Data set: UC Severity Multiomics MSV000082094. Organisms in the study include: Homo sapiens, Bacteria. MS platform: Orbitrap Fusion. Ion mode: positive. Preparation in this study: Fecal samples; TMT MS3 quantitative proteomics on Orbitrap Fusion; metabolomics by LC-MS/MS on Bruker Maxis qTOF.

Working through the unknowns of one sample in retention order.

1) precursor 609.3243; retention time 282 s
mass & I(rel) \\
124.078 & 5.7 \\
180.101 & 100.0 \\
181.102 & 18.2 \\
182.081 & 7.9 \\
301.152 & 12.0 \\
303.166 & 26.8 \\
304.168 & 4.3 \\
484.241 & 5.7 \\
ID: C33H45N4O7+; most likely C33H44N4O7 as [M+H]+. No structure assigned. Likely class: Tetrapyrroles and derivatives.
Annotated peaks: 484.241: C26H34N3O6+; 303.166: C12H23N4O5+; 301.152: C17H21N2O3+; 182.081: C9H12NO3+; 180.101: C10H14NO2+
Chance of each structure for C33H44N4O7 [M+H]+: CCC1=C(C)C(Cc2[nH]c(Cc3[nH]c(CC4NC(=O)C(C)=C4CCO)c(C)c3CCC(=O)O)c(CCC(=O)O)c2C)NC1=O, p=0.30; CC=C1C(=O)NC(Cc2[nH]c(Cc3[nH]c(=CC4NC(=O)C(C)C4CC)c(=CO)c3CCC(=O)O)c(CCC(=O)O)c2C)C1C, p=0.04; CCC1C(=O)NC(Cc2[nH]c(Cc3[nH]c(C=C4NC(=O)C(C)C4CC)c(C)c3CCC(=O)O)c(CCC(=O)O)c2C)C1=CO, p=0.04; something else, p=0.62

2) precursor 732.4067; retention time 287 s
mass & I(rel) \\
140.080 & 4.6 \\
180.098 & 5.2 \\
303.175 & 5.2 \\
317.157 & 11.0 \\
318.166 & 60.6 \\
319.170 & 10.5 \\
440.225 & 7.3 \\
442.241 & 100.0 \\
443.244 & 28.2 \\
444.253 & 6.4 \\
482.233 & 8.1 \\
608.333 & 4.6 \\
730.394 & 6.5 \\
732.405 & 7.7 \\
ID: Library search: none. Tentative formulas, best first: C43H58NO9+ (score 0.13, explains 94%).

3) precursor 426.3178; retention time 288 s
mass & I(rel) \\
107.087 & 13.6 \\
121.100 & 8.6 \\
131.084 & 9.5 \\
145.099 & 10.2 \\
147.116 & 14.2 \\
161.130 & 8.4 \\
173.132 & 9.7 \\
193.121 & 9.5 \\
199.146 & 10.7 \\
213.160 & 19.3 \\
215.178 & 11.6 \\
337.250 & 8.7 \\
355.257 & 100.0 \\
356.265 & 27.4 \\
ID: Ion formula C24H44NO5+; adduct and structure open. Some main peaks are unassigned, so the spectrum may be mixed.

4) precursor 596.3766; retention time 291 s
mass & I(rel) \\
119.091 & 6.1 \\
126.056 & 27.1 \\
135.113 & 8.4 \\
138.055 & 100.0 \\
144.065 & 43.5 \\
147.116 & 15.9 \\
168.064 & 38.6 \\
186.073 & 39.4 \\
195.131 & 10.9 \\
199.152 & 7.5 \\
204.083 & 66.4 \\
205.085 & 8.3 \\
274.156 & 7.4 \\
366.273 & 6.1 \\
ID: [M+H]+ of C32H53NO9; a weak lead is CC(=O)NC1C(OC2CC3C4CCC(C(C)CCC(=O)O)C4(C)CCC3C3(C)CCC(O)CC23)OC(CO)C(O)C1O or something close to it. Likely class: Steroids and steroid derivatives.
Annotated peaks: 274.156: C20H20N+; 168.064: C8H10NO3+; 147.116: C11H15+; 144.065: C6H10NO3+; 138.055: C7H8NO2+; 126.056: C6H8NO2+
Chance of each structure for C32H53NO9 [M+H]+: CC(=O)NC1C(OC2CC3C4CCC(C(C)CCC(=O)O)C4(C)CCC3C3(C)CCC(O)CC23)OC(CO)C(O)C1O, p=0.10; CC(=O)NC1C(OC2CCC3(C)C(C2)CC(O)C2C3CCC3(C)C(C(C)CCC(=O)O)CCC23)OC(CO)C(O)C1O, p=0.08; CC(=O)NC1C(OC2CC3CC(O)CCC3(C)C3CCC4(C)C(C(C)CCC(=O)O)CCC4C23)OC(CO)C(O)C1O, p=0.05; CC(=O)NC1C(OC2CCC3(C)C(CCC4C3CC(O)C3(C)C(C(C)CCC(=O)O)CCC43)C2)OC(CO)C(O)C1O, p=0.05; CC(=O)NC1C(OC2CCC3(C)C(C2)C(O)CC2C4CCC(C(C)CCC(=O)O)C4(C)CCC23)OC(CO)C(O)C1O, p=0.04; something else, p=0.68

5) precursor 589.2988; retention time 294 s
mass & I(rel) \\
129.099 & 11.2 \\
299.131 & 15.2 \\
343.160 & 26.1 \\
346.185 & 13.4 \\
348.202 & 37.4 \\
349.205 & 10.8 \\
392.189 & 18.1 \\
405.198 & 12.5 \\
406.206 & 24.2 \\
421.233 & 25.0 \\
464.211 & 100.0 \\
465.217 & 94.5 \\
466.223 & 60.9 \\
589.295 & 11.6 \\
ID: C33H41N4O6+; most likely C33H40N4O6 as [M+H]+. No structure assigned. Likely class: Tetrapyrroles and derivatives.
Annotated peaks: 589.295: C33H41N4O6+ (precursor); 465.217: C30H29N2O3+; 405.198: C21H29N2O6+; 343.160: C14H23N4O6+
Chance of each structure for C33H40N4O6 [M+H]+: CC=C1C(=CC2=NC(=Cc3[nH]c(CC4NC(=O)C(CC)=C4C)c(C)c3CCC(=O)O)C(CCC(=O)O)=C2C)NC(=O)C1C (in silico), p=0.13; something else, p=0.87

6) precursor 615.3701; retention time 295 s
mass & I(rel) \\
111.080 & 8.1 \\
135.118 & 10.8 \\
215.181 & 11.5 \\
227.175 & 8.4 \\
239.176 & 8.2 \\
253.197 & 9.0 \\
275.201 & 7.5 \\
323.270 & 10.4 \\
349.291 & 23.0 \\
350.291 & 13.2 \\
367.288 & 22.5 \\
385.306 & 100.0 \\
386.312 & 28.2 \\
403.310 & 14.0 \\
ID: C32H55O11+; most likely C32H54O11 as [M+H]+. No structure assigned. Likely class: Steroids and steroid derivatives.
Annotated peaks: 385.306: C26H41O2+; 349.291: C19H41O5+; 323.270: C24H35+; 275.201: C18H27O2+; 111.080: C7H11O+

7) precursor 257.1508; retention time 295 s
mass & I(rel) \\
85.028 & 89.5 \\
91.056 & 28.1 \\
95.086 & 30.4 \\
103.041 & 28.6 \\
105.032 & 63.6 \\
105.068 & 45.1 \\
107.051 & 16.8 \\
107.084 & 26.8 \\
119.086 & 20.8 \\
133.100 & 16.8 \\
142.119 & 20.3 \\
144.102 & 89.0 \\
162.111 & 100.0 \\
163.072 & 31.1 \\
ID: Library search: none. Formula: undetermined. Low-mass fragments fit 119.086 C9H11+, 95.086 C7H11+, 85.028 C4H5O2+.

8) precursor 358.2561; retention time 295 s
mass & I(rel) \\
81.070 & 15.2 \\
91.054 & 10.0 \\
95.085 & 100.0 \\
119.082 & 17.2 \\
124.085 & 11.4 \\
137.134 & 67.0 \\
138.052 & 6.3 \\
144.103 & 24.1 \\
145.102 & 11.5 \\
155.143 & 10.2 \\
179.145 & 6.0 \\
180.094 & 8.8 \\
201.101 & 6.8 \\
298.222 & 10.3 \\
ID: Ion formula C19H36NO5+; adduct and structure open. A better scan would help confirm this.
Annotated peaks: 155.143: C10H19O+; 145.102: C11H13+; 95.085: C7H11+; 91.054: C7H7+; 81.070: C6H9+

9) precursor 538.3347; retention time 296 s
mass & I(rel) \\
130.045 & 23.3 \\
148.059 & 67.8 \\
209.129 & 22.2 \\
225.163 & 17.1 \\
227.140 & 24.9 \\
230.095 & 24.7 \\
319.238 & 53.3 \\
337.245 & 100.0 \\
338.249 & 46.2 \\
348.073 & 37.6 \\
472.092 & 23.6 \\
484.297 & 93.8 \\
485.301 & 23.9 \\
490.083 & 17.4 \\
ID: [M+H]+ of C29H47NO8; probably Glu-CA, CC(CCC(=O)NC(CCC(=O)O)C(=O)O)C1CCC2C3C(O)CC4CC(O)CCC4(C)C3CC(O)C12C or a near isomer. Likely class: Steroids and steroid derivatives. A better scan would help confirm this.
Annotated peaks: 230.095: C17H12N+; 227.140: C16H19O+; 225.163: C17H21+; 148.059: C5H10NO4+
Chance of each structure for C29H47NO8 [M+H]+: Glu-CA, CC(CCC(=O)NC(CCC(=O)O)C(=O)O)C1CCC2C3C(O)CC4CC(O)CCC4(C)C3CC(O)C12C, p=0.34; something else, p=0.66

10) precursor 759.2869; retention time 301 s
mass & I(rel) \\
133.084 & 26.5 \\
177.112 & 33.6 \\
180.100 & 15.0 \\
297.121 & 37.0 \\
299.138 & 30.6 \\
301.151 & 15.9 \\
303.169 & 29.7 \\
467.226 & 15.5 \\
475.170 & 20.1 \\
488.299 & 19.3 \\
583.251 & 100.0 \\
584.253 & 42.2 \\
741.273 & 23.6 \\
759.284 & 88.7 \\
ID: Ion formula probably C39H43N4O12+. A better scan would help confirm this.
Annotated peaks: 759.284: C39H43N4O12+ (precursor); 741.273: C39H41N4O11+ (loss of H2O); 303.169: C17H23N2O3+; 299.138: C17H19N2O3+; 297.121: C17H17N2O3+

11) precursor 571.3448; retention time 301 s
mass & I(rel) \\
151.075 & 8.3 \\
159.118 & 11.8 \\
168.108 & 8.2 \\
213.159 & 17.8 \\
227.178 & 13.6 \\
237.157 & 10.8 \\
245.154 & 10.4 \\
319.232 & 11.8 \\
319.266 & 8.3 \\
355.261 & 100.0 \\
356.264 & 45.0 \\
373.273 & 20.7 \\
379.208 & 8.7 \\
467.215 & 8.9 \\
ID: Ion formula C30H51O10+; adduct and structure open. Some main peaks are unassigned, so the spectrum may be mixed.

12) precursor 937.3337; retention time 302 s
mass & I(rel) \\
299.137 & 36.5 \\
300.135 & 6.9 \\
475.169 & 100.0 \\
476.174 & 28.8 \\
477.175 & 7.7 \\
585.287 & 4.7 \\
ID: [M+H]+ of C45H52N4O18; a weak lead is Bilirubin diglucuronide, C=CC1=C(C)C(=Cc2[nH]c(Cc3[nH]c(C=C4NC(=O)C(C)=C4C=C)c(C)c3CCC(=O)OC3OC(C(=O)O)C(O)C(O)C3O)c(CCC(=O)OC3OC(C(=O)O)C(O)C(O)C3O)c2C)NC1=O or something close to it. Likely class: Tetrapyrroles and derivatives.
Annotated peaks: 299.137: C17H19N2O3+
Chance of each structure for C45H52N4O18 [M+H]+: Bilirubin diglucuronide, C=CC1=C(C)C(=Cc2[nH]c(Cc3[nH]c(C=C4NC(=O)C(C)=C4C=C)c(C)c3CCC(=O)OC3OC(C(=O)O)C(O)C(O)C3O)c(CCC(=O)OC3OC(C(=O)O)C(O)C(O)C3O)c2C)NC1=O, p=0.30; C=CC1=C(C)C(OC(=O)C2OC(O)C(O)C(O)C2O)=NC1=Cc1[nH]c(Cc2[nH]c(C=C3N=C(OC(=O)C4OC(O)C(O)C(O)C4O)C(C=C)=C3C)c(C)c2CCC(=O)O)c(CCC(=O)O)c1C, p=0.04; something else, p=0.66

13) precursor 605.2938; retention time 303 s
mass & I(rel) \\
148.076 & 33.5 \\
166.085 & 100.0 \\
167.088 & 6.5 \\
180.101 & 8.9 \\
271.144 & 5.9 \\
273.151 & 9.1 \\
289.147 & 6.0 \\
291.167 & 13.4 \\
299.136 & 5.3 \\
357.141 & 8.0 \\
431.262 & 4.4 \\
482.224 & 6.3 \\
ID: C33H41N4O7+; most likely C33H40N4O7 as [M+H]+. No structure assigned. Likely class: Tetrapyrroles and derivatives.
Annotated peaks: 482.224: C26H32N3O6+; 431.262: C23H35N4O4+; 271.144: C16H19N2O2+; 180.101: C10H14NO2+; 166.085: C9H12NO2+; 148.076: C9H10NO+

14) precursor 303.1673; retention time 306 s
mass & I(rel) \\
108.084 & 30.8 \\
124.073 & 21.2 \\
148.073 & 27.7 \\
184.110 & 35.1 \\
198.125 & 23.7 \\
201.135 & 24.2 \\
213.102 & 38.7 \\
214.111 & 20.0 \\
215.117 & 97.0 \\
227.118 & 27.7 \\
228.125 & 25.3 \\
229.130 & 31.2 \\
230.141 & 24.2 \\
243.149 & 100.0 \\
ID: C17H23N2O3+; most likely C17H22N2O3 as [M+H]+. No structure assigned. A better scan would help confirm this.
Annotated peaks: 243.149: C15H19N2O+ (loss of C2H4O2); 227.118: C14H15N2O+ (loss of C3H8O2); 215.117: C13H15N2O+ (loss of C4H8O2); 213.102: C13H13N2O+ (loss of C4H10O2); 184.110: C13H14N+

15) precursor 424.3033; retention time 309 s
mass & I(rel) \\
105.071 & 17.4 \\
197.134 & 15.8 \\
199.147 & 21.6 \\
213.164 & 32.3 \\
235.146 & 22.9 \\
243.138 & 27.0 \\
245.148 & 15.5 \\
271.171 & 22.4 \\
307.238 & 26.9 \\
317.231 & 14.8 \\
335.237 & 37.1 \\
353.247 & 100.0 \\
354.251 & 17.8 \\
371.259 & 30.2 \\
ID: [M+NH4]+ of C24H38O5; best candidate, uncertain: 3-alpha-7-beta-12-keto, CC(CCC(=O)O)C1CCC2C3C(O)CC4CC(O)CCC4(C)C3CC(=O)C12C. Likely class: Steroids and steroid derivatives.
Annotated peaks: 371.259: C24H35O3+ (loss of 2 H2O + NH3); 353.247: C24H33O2+ (loss of H9NO3); 335.237: C24H31O+ (loss of H11NO4); 317.231: C17H33O5+; 307.238: C23H31+; 213.164: C16H21+; 199.147: C15H19+; 105.071: C8H9+
Chance of each structure for C24H38O5 [M+NH4]+: 3-alpha-7-beta-12-keto, CC(CCC(=O)O)C1CCC2C3C(O)CC4CC(O)CCC4(C)C3CC(=O)C12C, p=0.58; 7-Ketodeoxycholic acid, CC(CCC(=O)O)C1CCC2C3C(=O)CC4CC(O)CCC4(C)C3CC(O)C12C, p=0.04; something else, p=0.38
